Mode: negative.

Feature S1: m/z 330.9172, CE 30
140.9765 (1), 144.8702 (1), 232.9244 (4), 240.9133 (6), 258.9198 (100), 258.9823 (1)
Likely metal adduct ion. Estimated probability 0.61. RT = 160 s

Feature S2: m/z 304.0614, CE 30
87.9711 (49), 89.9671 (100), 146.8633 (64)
Likely inorganic or metal-containing ion. Estimated probability 0.80. The spectrum may be mixed. RT = 160 s

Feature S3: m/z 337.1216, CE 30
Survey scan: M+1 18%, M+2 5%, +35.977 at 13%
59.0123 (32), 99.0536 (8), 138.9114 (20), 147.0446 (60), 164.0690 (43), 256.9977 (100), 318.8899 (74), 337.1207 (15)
Ion formula probably C16H21N2O4S-. This scan alone may not settle the call. Much of the strong signal is not assigned to this ion. RT = 160 s

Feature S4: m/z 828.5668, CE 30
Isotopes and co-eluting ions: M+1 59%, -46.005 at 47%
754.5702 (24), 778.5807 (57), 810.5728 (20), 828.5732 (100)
Precursor loses C2H2O3 to 754.5702. Ion formula probably C45H83NO10P-. This scan alone may not settle the call. RT = 161 s

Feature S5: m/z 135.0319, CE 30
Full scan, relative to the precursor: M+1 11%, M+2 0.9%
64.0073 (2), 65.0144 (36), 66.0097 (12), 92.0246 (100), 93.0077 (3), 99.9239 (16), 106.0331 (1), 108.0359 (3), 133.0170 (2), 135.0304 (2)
Ion C5H3N4O-, likely [M-H]- of C5H4N4O; structure open. Class: Imidazopyrimidines. This scan alone may not settle the call. Estimated probability 0.93. RT = 162 s.
Ranked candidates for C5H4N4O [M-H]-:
  0.23 Hypoxanthine, Oc1ncnc2nc[nH]c12
  0.14 Allopurinol, Oc1ncnc2n[nH]cc12
  0.04 2-Hydroxypurine, O=c1ncc2[nH]cnc2[nH]1
  0.59 not listed

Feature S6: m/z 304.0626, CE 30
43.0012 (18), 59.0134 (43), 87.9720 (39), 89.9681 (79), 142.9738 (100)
Likely inorganic or metal-containing ion. This scan alone may not settle the call. Estimated probability 0.78. RT = 162 s

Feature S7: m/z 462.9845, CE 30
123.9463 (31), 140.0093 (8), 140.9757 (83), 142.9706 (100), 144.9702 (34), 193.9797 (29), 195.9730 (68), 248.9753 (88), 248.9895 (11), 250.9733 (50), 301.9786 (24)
Likely inorganic or metal-containing ion. Estimated probability 0.80. The spectrum may be mixed. RT = 162 s

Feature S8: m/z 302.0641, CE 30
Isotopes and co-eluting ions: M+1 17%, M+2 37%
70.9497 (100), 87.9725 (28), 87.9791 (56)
Composition C10H13ClN5O4-; not identified further. This ion alone may not settle the call. Much of the strong signal is not assigned to this ion. RT = 162 s

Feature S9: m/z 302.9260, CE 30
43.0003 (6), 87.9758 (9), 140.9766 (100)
Likely inorganic or metal-containing ion. This scan alone may not settle the call. Estimated probability 0.78. The spectrum may be mixed. RT = 163 s

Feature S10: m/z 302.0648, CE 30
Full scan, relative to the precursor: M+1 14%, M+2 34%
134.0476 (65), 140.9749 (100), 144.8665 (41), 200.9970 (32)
Tentatively Adenosine, Nc1ncnc2c1ncn2C1OC(CO)C(O)C1O (C10H13N5O4, [M+Cl]-). Estimated probability 0.63. RT = 164 s.
Ranked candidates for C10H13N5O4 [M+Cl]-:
  0.63 Adenosine, Nc1ncnc2c1ncn2C1OC(CO)C(O)C1O
  0.37 not listed

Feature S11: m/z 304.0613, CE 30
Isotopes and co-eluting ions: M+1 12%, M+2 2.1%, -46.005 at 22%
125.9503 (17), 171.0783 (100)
Likely inorganic or metal-containing ion. This scan alone may not settle the call. Estimated probability 0.78. RT = 165 s

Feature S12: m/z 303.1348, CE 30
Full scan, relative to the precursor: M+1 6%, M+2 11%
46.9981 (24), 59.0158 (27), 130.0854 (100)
Composition C13H23N2O4S-; not identified further. This scan alone may not settle the call. Much of the strong signal is not assigned to this ion. RT = 166 s

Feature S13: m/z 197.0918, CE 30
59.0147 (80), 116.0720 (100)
Ion C9H13N2O3-, likely [M-H]- of C9H14N2O3; structure open. Class: Carboxylic acids and derivatives. Estimated probability 0.75. The spectrum may be mixed. RT = 167 s.
Ranked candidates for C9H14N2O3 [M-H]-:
  0.06 3-(prop-2-ynylcarbamoylamino)pentanoic acid, C#CCNC(=O)NC(CC)CC(=O)O
  0.05 3-methyl-3-(prop-2-ynylcarbamoylamino)butanoic acid, C#CCNC(=O)NC(C)(C)CC(=O)O
  0.89 not listed

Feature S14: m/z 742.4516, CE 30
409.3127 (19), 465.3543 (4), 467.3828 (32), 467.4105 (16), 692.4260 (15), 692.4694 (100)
Ion formula probably C40H70ClNO7P-. This scan alone may not settle the call. RT = 167 s

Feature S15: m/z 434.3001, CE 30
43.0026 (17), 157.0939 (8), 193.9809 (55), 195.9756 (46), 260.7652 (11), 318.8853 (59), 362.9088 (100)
Ion formula probably C22H45NO5P-. This ion alone may not settle the call. Much of the strong signal is not assigned to this ion. The spectrum may be mixed. RT = 168 s

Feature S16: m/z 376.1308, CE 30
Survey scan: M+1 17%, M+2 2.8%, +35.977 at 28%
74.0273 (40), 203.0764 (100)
Ion formula probably C21H18N3O4-. This scan alone may not settle the call. Much of the strong signal is not assigned to this ion. RT = 168 s

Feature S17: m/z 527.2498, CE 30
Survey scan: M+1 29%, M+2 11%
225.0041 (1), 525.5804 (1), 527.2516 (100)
Likely the lipid SQMG 14:0 (C23H44O11S, [M-H]-). Estimated probability 0.72. RT = 169 s

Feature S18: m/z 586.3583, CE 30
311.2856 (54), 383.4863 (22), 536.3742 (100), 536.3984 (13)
Ion formula probably C28H58ClNO7P-. This scan alone may not settle the call. RT = 169 s

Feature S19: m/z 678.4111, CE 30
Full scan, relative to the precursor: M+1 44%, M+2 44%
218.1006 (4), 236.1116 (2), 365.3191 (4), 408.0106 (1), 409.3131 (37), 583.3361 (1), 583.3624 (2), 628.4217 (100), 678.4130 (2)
Tentatively CCC=CCC=CCC=CCC=CCC=CCC=CCC=CCCCCCC(=O)OCC(O)COC(OCC[N+](C)(C)C)C(=O)[O-] or a related isomer (C38H61NO7, [M+Cl]-). Estimated probability 0.66. RT = 169 s

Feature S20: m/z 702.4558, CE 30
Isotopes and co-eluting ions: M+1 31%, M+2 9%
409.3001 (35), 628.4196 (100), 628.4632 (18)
Ion formula probably C40H64NO9-. This scan alone may not settle the call. Estimated probability 0.70. RT = 170 s.
Ranked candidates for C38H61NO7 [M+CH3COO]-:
  0.30 CCC=CCC=CCC=CCC=CCC=CCC=CCC=CCCCCCC(=O)OCC(O)COC(OCC[N+](C)(C)C)C(=O)[O-]
  0.70 not listed

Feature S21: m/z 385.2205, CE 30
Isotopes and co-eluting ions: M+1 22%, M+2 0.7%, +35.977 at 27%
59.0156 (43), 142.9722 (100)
Ion formula probably C20H33O7-. This ion alone may not settle the call. Much of the strong signal is not assigned to this ion. RT = 170 s

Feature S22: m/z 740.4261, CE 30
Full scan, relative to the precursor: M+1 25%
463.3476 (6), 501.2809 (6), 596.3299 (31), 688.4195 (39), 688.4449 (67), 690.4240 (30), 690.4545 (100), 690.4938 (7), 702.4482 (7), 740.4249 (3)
Ion formula probably C40H66ClNO7P-. The selected precursor is its M+2 isotope peak. RT = 173 s

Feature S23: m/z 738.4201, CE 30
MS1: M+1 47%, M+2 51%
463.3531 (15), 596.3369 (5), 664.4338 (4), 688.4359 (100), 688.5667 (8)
Ion formula probably C40H66ClNO7P-. RT = 174 s

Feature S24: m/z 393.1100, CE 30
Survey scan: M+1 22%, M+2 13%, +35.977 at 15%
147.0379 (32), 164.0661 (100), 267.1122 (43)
Ion formula probably C21H17N2O6-. This scan alone may not settle the call. Much of the strong signal is not assigned to this ion. RT = 175 s

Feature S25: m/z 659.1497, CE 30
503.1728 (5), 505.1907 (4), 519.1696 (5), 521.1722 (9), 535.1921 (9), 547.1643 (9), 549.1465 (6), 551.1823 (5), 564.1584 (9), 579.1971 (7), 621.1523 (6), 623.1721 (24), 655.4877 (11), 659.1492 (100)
Precursor loses HCl to 623.1721, SO3 to 579.1971. The spectrum may be mixed. RT = 175 s

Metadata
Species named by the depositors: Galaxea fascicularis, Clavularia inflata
Acquired on: ABI Sciex 6600 TripleTOF
Study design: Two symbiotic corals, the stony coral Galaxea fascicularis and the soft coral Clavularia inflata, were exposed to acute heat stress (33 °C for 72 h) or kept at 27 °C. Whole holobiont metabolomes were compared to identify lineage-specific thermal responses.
Material: whole coral holobiont
Time: 72 h
Treatment: heat stress (33 °C)
Method: HILIC, negative mode
Sample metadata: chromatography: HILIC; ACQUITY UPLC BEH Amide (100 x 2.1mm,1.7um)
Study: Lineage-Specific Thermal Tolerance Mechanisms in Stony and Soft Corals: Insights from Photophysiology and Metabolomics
